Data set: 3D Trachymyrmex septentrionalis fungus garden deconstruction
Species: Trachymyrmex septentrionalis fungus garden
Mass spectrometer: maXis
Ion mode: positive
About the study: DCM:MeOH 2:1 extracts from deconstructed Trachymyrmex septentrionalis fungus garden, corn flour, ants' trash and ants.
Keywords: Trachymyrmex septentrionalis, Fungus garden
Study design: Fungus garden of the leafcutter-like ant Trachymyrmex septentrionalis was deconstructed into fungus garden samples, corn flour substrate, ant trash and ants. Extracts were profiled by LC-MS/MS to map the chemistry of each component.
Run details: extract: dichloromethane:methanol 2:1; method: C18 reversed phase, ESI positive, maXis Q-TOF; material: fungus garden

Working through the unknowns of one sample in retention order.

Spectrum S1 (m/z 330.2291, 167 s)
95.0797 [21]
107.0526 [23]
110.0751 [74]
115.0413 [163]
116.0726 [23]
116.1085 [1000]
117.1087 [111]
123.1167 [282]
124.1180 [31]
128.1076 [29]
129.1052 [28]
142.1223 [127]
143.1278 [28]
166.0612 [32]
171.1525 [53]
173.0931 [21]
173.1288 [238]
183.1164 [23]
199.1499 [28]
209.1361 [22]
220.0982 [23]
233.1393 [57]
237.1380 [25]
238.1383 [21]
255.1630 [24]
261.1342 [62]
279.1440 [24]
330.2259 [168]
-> Ion formula probably C17H32NO5+. A better scan would help confirm this. Some main peaks are unassigned, so the spectrum may be mixed.

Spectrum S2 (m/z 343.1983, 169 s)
95.0894 [23]
102.0973 [32]
116.0685 [51]
120.0658 [23]
120.0824 [45]
123.1188 [134]
140.1424 [26]
145.0493 [213] C6H9O4+
162.0771 [68] C6H12NO4+
166.0977 [25]
168.0695 [30]
173.0896 [27]
184.1331 [30]
185.1271 [25]
185.1628 [21]
187.1449 [150] C9H19N2O2+
199.1806 [105] C11H23N2O+
200.0918 [31]
202.0674 [21]
202.1077 [1000] C9H16NO4+
203.1122 [86]
215.1360 [34]
228.1259 [42]
229.1574 [21]
239.1265 [21]
243.1442 [28]
245.1454 [25]
284.1828 [38]
294.0947 [29]
324.2165 [38]
-> Ion formula probably C15H27N4O5+. This spectrum alone may not be enough to confirm it. (p = 0.61)

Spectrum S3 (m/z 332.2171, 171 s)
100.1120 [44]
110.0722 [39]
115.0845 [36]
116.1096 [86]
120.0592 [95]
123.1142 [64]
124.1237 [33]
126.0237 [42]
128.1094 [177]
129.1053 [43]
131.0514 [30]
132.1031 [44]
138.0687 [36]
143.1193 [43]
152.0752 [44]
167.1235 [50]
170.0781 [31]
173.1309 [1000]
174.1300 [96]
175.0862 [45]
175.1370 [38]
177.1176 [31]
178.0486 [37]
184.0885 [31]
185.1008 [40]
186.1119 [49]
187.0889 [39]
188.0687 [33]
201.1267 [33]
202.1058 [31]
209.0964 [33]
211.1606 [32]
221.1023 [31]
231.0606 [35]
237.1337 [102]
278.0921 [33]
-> Ion formula probably C15H30N3O5+.

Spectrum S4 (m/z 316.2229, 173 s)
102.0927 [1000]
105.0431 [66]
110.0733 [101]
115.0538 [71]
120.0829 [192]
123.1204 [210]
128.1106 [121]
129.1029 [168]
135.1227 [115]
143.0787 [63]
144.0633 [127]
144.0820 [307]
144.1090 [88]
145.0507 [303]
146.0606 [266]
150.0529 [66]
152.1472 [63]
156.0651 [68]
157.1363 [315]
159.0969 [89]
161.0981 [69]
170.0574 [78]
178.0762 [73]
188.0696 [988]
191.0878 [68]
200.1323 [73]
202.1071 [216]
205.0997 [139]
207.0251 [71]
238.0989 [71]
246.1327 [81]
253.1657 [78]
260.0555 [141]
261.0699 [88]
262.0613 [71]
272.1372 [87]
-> Small ions: 102.0927 C5H12NO+. No formula scored well. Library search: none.

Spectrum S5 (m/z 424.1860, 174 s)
129.1021 [9]
151.0394 [31] C8H7O3+
178.0503 [305] C9H8NO3+
179.0535 [41]
204.0910 [45] C11H12N2O2+•
205.0956 [62]
206.0943 [11]
220.0968 [408] C12H14NO3+
221.0995 [41]
244.1221 [9]
262.1284 [11]
424.1860 [1000] precursor
-> C23H26N3O5+; most likely C23H25N3O5 as [M+H]+. No structure assigned. (p = 0.82)

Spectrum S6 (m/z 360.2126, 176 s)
98.0605 [32]
110.0738 [82]
116.0730 [33]
120.0840 [70]
123.1201 [33]
130.0867 [23]
132.1011 [35]
138.0630 [21]
138.0935 [29]
141.1022 [215] C7H13N2O+
156.1037 [377]
157.1037 [35]
166.0884 [58]
181.0915 [20]
183.1147 [189] C9H15N2O2+
184.0953 [44]
187.1088 [24]
200.1414 [82]
201.1243 [1000] C9H17N2O3+
202.1238 [96] C13H16NO+
203.1256 [22]
209.1106 [21]
212.0961 [49]
213.1189 [34]
218.1030 [27]
228.1345 [32]
229.1194 [26]
230.1223 [23]
233.1389 [23]
245.1869 [25]
256.1765 [21]
262.1390 [27]
295.1402 [49]
-> C16H30N3O6+; most likely C16H29N3O6 as [M+H]+. No structure assigned. (p = 0.73)

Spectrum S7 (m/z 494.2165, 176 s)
108.8982 [60]
109.1038 [70]
110.0732 [62]
116.0165 [158] C4H6NOS+
116.0733 [201]
120.0842 [366] C5H14NS+
129.0672 [81] C5H9N2O2+
129.1056 [91]
133.1032 [301]
142.0331 [64] C6H8NOS+
144.0128 [343] C5H6NO2S+
144.1053 [249]
151.1096 [417]
162.0224 [1000] C5H8NO3S+
163.0274 [114]
169.1224 [143] C10H17O2+
173.1304 [68]
181.0668 [62]
186.1289 [78] C13H16N+
201.1252 [241] C9H17N2O3+
213.1260 [619] C13H15N3+•
217.1046 [90] C14H17S+
227.1097 [258]
228.1215 [68]
235.1037 [92]
236.1131 [62] C9H18NO6+
244.1345 [178] C15H18NO2+
245.1220 [283] C12H21O3S+
246.1214 [143]
263.1006 [111]
269.1676 [63]
348.1573 [128] C17H22N3O5+
365.1640 [65] C16H29O7S+
388.1326 [60]
419.1968 [110]
437.2675 [58]
-> C20H36N3O9S+; most likely C20H35N3O9S as [M+H]+. No structure assigned. Likely class: Carboxylic acids and derivatives. A better scan would help confirm this. (p = 0.86).
Structure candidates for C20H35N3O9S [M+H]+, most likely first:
NC(CCC(=O)NC(CSC(CCCCCCCO)CC(=O)O)C(=O)NCC(=O)O)C(=O)O (in silico) (0.14)
something else (0.86)

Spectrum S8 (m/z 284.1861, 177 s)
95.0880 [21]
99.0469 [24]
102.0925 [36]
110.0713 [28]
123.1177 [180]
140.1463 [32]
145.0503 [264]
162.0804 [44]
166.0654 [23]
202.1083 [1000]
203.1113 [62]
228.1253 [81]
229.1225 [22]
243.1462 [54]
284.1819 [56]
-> Tentative formulas, best first: C15H26NO4+ 0.63. Under C15H26NO4+: peaks explained: 228.1253 C11H18NO4+, 202.1083 C9H16NO4+, 145.0503 C6H9O4+, 123.1177 C9H15+. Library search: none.

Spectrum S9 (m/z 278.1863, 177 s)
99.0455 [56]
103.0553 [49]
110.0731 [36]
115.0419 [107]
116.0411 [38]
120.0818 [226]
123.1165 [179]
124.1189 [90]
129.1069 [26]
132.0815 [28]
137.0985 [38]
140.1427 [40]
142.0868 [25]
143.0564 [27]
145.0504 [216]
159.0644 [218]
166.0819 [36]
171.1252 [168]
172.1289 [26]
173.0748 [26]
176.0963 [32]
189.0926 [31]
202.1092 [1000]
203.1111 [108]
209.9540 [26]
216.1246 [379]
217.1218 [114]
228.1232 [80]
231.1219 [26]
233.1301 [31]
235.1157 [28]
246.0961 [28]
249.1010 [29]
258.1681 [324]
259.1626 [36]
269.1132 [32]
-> Small ions: 120.0818 C8H10N+, 99.0455 C5H7O2+. Possible markers: 120.0818 (phenylalanine immonium). No formula scored well. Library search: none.

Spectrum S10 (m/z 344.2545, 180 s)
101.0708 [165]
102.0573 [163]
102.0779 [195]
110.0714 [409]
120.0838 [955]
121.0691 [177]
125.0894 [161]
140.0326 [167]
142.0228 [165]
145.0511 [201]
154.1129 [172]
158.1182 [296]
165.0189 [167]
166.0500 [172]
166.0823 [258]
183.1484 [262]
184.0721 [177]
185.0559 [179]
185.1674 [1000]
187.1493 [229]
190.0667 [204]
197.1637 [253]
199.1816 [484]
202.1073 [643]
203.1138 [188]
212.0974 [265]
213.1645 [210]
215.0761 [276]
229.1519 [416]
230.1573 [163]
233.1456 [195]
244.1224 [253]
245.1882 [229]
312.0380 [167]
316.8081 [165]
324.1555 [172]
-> Small ions: 101.0708 C4H9N2O+. No formula scored well. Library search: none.

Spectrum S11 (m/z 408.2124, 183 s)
110.0757 [79]
120.0819 [266] C8H10N+
128.0358 [60]
129.0647 [81]
137.0941 [41]
150.0533 [75]
164.0349 [99] C8H6NO3+
165.0220 [50]
166.0506 [126] C8H8NO3+
166.0880 [72] C9H12NO2+
167.0902 [76]
170.0613 [60] C11H8NO+
175.1178 [41]
178.0499 [169] C9H8NO3+
183.1516 [45]
186.1055 [42]
197.1292 [152] C10H17N2O2+
198.1361 [60]
203.1151 [47]
206.0341 [47]
215.1396 [383] C10H19N2O3+
217.1184 [53] C9H17N2O4+
222.0430 [52]
225.1014 [52]
231.0915 [45]
231.1147 [85] C13H15N2O2+
232.0967 [1000] C13H14NO3+
233.0996 [207]
234.1184 [50]
254.0377 [83]
276.1293 [42]
277.1127 [51]
304.0931 [76]
305.0787 [52]
351.1436 [43]
377.2018 [44]
-> C20H30N3O6+; most likely C20H29N3O6 as [M+H]+. No structure assigned. A better scan would help confirm this. (p = 0.87).
Structure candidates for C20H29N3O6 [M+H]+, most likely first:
Glu-Ile-Phe, CCC(C)C(NC(=O)C(N)CCC(=O)O)C(=O)NC(Cc1ccccc1)C(=O)O (0.06)
Glu-Leu-Phe, CC(C)CC(NC(=O)C(N)CCC(=O)O)C(=O)NC(Cc1ccccc1)C(=O)O (0.04)
something else (0.90)

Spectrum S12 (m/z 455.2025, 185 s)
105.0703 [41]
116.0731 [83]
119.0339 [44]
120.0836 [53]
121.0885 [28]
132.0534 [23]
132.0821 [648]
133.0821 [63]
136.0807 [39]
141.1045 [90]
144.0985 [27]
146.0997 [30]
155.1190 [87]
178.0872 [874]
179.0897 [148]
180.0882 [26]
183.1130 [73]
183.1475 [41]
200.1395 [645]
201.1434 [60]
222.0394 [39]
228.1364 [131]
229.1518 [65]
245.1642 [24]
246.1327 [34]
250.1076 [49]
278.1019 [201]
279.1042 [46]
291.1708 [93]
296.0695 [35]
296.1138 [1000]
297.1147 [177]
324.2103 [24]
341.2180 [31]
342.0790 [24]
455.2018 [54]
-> Small ions: 155.1190 C8H15N2O+, 132.0821 C9H10N+. No formula scored well. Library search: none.

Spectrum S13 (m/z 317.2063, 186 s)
98.0944 [219]
102.0555 [43] C4H8NO2+
102.0936 [63]
110.0740 [42]
120.0793 [45]
130.0689 [124]
132.0816 [77] C9H10N+
143.1217 [51]
144.0870 [118]
154.0198 [43]
158.1186 [1000] C8H16NO2+
159.0898 [223]
159.1201 [152]
166.0610 [63]
167.1076 [103] C10H15O2+
170.0601 [41] C11H8NO+
170.0797 [44]
172.0768 [64] C11H10NO+
179.0927 [46] C7H15O5+
187.0889 [70]
198.0878 [43]
199.0565 [43]
202.1069 [77] C9H16NO4+
207.0282 [47]
214.1038 [44]
217.1666 [51]
229.0636 [48]
232.0461 [41]
235.0173 [47]
236.0462 [47]
238.1268 [45]
240.0443 [53]
247.0880 [55]
253.0405 [49]
255.0778 [86]
260.0564 [237]
-> C15H29N2O5+; most likely C15H28N2O5 as [M+H]+. No structure assigned. Likely class: Carboxylic acids and derivatives. A better scan would help confirm this. (p = 0.77)

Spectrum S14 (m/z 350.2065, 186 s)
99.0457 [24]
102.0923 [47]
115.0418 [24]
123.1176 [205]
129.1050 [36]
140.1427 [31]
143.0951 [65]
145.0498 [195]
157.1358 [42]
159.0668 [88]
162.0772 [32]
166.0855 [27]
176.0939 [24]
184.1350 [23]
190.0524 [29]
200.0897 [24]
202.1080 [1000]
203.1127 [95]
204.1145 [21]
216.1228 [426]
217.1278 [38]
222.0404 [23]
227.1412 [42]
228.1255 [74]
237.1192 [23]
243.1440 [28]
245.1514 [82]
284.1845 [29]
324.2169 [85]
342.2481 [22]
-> Small ions: 123.1176 C9H15+. Tentative formulas, best first: C18H28N3O4+ 0.38. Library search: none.

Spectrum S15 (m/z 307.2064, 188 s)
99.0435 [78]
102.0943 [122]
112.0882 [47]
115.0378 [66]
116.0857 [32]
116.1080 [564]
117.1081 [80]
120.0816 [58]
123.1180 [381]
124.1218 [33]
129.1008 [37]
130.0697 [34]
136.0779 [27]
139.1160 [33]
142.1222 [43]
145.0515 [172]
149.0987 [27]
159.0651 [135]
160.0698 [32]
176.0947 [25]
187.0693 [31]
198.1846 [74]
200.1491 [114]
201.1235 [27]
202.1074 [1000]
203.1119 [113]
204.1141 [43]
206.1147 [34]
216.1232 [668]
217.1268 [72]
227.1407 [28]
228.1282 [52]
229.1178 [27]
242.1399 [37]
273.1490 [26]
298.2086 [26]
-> Small ions: 123.1180 C9H15+, 116.1080 C6H14NO+. No formula scored well. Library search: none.

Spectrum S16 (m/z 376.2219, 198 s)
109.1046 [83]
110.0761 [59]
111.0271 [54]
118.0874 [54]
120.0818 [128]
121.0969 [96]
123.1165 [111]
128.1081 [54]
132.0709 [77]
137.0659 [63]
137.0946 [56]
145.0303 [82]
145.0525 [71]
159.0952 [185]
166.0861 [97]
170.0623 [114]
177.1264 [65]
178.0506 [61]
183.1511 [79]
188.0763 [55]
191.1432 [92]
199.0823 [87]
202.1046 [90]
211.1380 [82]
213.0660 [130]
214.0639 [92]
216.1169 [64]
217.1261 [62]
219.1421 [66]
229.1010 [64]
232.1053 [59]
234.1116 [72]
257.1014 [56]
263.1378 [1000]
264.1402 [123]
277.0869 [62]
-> Small ions: 128.1081 C7H14NO+, 121.0969 C4H13N2O2+, 120.0818 C8H10N+, 118.0874 C5H12NO2+. No formula scored well. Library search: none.
